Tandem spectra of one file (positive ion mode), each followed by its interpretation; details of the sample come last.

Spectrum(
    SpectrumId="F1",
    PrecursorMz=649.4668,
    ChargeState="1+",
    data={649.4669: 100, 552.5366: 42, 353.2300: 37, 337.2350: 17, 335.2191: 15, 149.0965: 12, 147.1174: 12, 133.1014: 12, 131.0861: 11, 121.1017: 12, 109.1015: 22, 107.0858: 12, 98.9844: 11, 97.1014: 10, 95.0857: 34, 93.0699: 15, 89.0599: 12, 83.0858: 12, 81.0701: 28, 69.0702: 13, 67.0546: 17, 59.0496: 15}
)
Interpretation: Small ions: 149.0965 C10H13O+, 147.1174 C11H15+, 133.1014 C10H13+, 131.0861 C10H11+, 121.1017 C9H13+, 109.1015 C8H13+, 107.0858 C8H11+, 97.1014 C7H13+, 95.0857 C7H11+, 93.0699 C7H9+, 89.0599 C4H9O2+, 83.0858 C6H11+, 81.0701 C6H9+, 69.0702 C5H9+, 67.0546 C5H7+, 59.0496 C3H7O+. Often a marker: 89.0599 (polyethylene glycol unit); isomers are possible. No confident formula. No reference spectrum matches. Eluted at 5.3 min.

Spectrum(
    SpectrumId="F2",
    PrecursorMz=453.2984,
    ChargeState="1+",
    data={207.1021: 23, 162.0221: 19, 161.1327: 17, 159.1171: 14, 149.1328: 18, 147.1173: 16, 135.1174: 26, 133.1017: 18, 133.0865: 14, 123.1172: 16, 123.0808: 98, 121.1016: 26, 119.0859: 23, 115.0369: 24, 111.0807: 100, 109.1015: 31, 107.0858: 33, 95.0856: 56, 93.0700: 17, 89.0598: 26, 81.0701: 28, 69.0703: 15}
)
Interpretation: Small ions: 161.1327 C12H17+, 159.1171 C12H15+, 149.1328 C11H17+, 147.1173 C11H15+, 135.1174 C10H15+, 133.1017 C10H13+, 133.0865 C6H13O3+, 123.1172 C9H15+, 123.0808 C8H11O+, 121.1016 C9H13+, 119.0859 C9H11+, 111.0807 C7H11O+, 109.1015 C8H13+, 107.0858 C8H11+, 95.0856 C7H11+, 93.0700 C7H9+, 89.0598 C4H9O2+, 81.0701 C6H9+, 69.0703 C5H9+. Often a marker: 89.0598 (polyethylene glycol unit); isomers are possible. No confident formula. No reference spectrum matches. Eluted at 5.3 min.

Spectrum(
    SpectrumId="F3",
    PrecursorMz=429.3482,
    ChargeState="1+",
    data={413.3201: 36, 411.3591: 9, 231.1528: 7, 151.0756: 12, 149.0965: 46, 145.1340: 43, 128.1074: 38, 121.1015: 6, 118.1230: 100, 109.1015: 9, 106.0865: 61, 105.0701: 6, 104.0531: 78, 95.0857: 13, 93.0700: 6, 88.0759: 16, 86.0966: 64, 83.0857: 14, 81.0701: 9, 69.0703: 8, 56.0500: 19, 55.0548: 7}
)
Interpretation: Small ions: 151.0756 C9H11O2+, 149.0965 C10H13O+, 145.1340 C7H17N2O+, 128.1074 C7H14NO+, 121.1015 C9H13+, 118.1230 C6H16NO+, 109.1015 C8H13+, 106.0865 C4H12NO2+, 105.0701 C8H9+, 95.0857 C7H11+, 93.0700 C7H9+, 88.0759 C4H10NO+, 86.0966 C5H12N+, 83.0857 C6H11+, 81.0701 C6H9+, 69.0703 C5H9+, 56.0500 C3H6N+, 55.0548 C4H7+. Often a marker: 86.0966 (leucine or isoleucine immonium); isomers are possible. No confident formula. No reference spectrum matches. Eluted at 5.3 min.

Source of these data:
Organism or sample type: Mus musculus
Instrument: Q-Exactive
Sample: material: feces
Dataset: assorted dataset
Keywords: hypoxia atherosclerosis sleep apnea
Accession: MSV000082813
